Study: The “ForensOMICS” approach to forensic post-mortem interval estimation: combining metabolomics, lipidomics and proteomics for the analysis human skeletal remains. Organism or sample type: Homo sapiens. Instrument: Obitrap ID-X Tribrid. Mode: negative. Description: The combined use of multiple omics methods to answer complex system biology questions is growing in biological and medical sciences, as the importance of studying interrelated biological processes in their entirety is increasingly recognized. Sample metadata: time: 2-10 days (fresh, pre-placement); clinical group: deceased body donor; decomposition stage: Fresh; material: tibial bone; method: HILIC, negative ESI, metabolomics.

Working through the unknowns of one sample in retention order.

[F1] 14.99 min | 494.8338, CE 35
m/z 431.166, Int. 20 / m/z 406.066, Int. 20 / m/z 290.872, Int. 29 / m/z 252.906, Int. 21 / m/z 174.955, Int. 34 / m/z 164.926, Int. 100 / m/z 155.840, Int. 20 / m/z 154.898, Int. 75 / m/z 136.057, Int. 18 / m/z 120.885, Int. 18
Reads as inorganic or metal-containing ion. The spectrum may be mixed.

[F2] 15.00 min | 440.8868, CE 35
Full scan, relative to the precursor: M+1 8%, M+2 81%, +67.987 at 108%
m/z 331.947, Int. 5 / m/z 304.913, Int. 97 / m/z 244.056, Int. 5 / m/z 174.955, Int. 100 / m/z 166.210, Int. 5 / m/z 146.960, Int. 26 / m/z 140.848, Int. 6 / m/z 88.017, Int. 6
Reads as inorganic or metal-containing ion. This scan alone may not settle the call.

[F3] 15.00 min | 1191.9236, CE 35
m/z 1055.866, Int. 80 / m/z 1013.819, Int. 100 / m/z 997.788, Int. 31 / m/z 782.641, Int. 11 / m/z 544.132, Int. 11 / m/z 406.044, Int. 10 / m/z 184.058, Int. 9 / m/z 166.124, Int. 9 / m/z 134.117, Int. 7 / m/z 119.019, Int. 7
No formula scored well. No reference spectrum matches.
